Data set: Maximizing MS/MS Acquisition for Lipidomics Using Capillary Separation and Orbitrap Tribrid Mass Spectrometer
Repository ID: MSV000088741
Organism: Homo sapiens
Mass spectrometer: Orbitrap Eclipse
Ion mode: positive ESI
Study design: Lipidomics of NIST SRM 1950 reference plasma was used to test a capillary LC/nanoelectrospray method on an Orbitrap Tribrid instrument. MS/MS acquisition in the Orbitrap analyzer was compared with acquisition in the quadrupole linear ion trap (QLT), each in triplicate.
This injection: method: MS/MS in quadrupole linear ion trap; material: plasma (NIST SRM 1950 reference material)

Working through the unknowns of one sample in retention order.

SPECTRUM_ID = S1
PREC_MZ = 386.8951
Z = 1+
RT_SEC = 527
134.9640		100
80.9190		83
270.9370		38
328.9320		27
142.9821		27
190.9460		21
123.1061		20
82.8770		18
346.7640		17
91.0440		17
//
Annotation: Reads as inorganic or metal-containing ion. Confidence 0.65.

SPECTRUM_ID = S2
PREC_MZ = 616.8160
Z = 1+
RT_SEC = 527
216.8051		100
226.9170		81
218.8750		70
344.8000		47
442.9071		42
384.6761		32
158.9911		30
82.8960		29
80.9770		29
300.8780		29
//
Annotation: Reads as inorganic or metal-containing ion. Confidence 0.65.

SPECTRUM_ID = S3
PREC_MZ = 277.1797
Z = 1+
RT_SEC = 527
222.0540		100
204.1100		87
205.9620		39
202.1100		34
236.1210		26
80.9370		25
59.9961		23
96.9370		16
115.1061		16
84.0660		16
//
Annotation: Best ion formula, uncertain: C17H25O3+. Much of the strong signal is not assigned to this ion.

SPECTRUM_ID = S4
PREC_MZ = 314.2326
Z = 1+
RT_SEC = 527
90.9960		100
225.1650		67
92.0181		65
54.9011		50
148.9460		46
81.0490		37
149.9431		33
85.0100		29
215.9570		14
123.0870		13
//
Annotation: Best ion formula, uncertain: C17H32NO4+. A better scan would help confirm this. Much of the strong signal is not assigned to this ion.

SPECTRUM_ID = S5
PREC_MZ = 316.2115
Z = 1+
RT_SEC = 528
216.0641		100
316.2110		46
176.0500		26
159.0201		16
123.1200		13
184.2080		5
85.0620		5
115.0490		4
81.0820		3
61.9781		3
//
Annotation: Ion formula C16H30NO5+; adduct and structure open. A better scan would help confirm this. Much of the strong signal is not assigned to this ion.

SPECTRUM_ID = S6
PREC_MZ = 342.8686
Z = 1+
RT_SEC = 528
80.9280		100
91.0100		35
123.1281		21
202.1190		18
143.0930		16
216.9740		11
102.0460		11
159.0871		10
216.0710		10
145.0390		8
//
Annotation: Probably not a sample metabolite as such: salt cluster ion, C3H3O6Cl2Na6+. A better scan would help confirm this. Confidence 0.93.

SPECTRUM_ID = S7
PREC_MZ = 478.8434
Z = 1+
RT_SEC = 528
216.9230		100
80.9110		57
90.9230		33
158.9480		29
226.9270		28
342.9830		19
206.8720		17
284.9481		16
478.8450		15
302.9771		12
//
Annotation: Reads as inorganic or metal-containing ion. Confidence 0.65.

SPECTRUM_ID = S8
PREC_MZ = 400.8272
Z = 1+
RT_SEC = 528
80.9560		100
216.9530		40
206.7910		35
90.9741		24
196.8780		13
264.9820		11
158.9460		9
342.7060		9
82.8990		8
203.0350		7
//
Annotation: Reads as inorganic or metal-containing ion. Confidence 0.65.

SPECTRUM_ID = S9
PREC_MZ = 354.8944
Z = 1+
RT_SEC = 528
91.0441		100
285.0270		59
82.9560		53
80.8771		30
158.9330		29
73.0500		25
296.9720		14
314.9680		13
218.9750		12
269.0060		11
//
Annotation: Reads as inorganic or metal-containing ion. A better scan would help confirm this. Confidence 0.78.

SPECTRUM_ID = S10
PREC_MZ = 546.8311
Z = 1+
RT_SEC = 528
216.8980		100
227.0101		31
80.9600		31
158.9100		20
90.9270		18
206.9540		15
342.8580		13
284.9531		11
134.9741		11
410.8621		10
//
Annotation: Reads as inorganic or metal-containing ion. Confidence 0.65.

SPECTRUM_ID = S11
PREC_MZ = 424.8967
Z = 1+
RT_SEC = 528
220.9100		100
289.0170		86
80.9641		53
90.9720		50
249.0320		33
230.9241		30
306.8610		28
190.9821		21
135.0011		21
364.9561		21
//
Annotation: Reads as inorganic or metal-containing ion. A better scan would help confirm this. Confidence 0.78.

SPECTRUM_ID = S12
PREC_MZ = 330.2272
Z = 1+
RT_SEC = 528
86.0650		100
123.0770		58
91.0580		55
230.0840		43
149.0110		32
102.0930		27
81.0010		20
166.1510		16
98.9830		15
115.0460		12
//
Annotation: Best ion formula, uncertain: C17H32NO5+. Much of the strong signal is not assigned to this ion.

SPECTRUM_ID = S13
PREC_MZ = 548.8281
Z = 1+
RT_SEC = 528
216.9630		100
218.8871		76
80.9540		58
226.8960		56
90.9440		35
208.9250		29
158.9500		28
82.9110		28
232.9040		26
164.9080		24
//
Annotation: Reads as inorganic or metal-containing ion. Confidence 0.65.

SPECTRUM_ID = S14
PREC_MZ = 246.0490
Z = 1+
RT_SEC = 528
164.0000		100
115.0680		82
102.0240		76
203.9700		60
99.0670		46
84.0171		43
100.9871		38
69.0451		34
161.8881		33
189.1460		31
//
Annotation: No confident match or formula.

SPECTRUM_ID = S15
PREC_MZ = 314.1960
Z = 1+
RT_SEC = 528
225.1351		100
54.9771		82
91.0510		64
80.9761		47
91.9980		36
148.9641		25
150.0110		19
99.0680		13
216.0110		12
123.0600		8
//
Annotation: Best ion formula, uncertain: C16H28NO5+. Much of the strong signal is not assigned to this ion.

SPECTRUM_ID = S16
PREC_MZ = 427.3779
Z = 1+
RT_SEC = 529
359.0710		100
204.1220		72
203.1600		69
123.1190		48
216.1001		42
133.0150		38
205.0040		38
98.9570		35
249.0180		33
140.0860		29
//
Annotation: Ion formula C26H51O4+; adduct and structure open. A better scan would help confirm this. Much of the strong signal is not assigned to this ion.

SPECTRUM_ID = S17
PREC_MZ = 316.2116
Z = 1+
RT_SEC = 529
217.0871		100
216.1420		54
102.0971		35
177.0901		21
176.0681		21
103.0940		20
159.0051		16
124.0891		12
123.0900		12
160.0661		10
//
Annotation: Ion formula C16H30NO5+; adduct and structure open. A better scan would help confirm this. Much of the strong signal is not assigned to this ion.

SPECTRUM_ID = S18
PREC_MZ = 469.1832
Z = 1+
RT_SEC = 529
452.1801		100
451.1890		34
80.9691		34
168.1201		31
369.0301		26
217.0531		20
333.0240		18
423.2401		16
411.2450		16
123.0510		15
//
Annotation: Best ion formula, uncertain: C24H30NaO8+.

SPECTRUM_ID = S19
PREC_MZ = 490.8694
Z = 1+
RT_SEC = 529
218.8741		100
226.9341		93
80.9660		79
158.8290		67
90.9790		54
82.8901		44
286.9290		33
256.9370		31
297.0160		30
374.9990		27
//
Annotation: Reads as inorganic or metal-containing ion. Confidence 0.65.

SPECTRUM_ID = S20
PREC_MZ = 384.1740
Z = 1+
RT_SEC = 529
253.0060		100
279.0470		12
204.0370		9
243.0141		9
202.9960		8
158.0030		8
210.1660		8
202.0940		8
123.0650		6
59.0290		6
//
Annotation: Ion formula C21H26N3O2S+; adduct and structure open. A better scan would help confirm this. Much of the strong signal is not assigned to this ion.

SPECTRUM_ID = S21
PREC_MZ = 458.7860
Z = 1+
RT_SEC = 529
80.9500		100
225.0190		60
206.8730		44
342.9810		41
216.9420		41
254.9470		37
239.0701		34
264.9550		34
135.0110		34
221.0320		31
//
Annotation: Reads as inorganic or metal-containing ion. Confidence 0.65.

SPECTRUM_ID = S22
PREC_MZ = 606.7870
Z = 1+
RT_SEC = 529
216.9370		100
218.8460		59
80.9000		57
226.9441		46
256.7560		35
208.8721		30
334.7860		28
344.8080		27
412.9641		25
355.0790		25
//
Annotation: Reads as inorganic or metal-containing ion. Confidence 0.65.

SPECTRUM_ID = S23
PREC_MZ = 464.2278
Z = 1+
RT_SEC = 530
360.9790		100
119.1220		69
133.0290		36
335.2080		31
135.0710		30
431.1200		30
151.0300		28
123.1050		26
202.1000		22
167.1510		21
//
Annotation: Best ion formula, uncertain: C24H34NO8+. Another ion of the same compound would help confirm this. Much of the strong signal is not assigned to this ion.

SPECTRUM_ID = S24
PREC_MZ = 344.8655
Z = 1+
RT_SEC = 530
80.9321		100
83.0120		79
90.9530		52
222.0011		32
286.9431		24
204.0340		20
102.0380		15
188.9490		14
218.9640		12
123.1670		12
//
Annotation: Reads as inorganic or metal-containing ion. Confidence 0.65.

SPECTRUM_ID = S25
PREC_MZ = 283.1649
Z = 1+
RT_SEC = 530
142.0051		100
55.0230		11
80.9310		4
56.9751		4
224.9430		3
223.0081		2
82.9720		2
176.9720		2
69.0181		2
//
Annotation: Best ion formula, uncertain: C14H23N2O4+. A better scan would help confirm this. Confidence 0.72.
Chance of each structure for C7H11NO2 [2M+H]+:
1-morpholin-4-ylprop-2-en-1-one, C=CC(=O)N1CCOCC1: 0.24
none of these: 0.76

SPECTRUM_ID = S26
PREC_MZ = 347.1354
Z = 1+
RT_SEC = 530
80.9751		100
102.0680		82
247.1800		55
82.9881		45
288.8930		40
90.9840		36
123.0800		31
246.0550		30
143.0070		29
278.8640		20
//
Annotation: No confident match or formula.

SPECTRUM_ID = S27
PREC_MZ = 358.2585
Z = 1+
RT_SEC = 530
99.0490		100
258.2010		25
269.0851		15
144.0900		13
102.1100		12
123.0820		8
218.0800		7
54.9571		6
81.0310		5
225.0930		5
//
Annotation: Best ion formula, uncertain: C19H36NO5+. A better scan would help confirm this. Much of the strong signal is not assigned to this ion.

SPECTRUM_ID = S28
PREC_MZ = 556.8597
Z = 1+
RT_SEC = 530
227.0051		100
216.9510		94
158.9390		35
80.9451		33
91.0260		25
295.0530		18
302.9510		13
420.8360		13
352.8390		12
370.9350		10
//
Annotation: Reads as inorganic or metal-containing ion. Confidence 0.65.

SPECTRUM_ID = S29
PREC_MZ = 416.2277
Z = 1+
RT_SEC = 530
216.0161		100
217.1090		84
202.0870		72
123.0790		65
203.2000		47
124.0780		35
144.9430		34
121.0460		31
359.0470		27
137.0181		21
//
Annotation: Ion formula C20H34NO8+; adduct and structure open. A better scan would help confirm this. Much of the strong signal is not assigned to this ion.

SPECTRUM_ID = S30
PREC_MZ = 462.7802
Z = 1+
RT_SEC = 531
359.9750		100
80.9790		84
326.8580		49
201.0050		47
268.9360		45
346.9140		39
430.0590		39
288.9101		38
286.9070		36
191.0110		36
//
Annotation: Reads as inorganic or metal-containing ion. Confidence 0.65.

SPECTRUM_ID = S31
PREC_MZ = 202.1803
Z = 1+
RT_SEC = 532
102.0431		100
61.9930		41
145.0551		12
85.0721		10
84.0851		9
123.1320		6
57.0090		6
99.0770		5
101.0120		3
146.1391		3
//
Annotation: Best ion formula, uncertain: C11H24NO2+. Much of the strong signal is not assigned to this ion.

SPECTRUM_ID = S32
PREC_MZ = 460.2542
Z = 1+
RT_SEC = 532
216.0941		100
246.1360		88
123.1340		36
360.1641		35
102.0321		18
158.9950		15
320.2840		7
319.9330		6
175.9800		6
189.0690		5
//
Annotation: Best ion formula, uncertain: C22H38NO9+. A better scan would help confirm this.

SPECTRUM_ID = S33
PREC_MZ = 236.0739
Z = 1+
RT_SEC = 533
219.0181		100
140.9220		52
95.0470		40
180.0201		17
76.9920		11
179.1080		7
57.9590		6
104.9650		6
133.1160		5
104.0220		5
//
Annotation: Ion formula C12H14NO2S+; adduct and structure open. A better scan would help confirm this. Much of the strong signal is not assigned to this ion.

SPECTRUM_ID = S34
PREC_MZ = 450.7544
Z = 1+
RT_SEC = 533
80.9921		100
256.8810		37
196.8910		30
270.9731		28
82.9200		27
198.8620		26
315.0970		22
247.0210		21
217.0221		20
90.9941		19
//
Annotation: Reads as inorganic or metal-containing ion. Confidence 0.65.
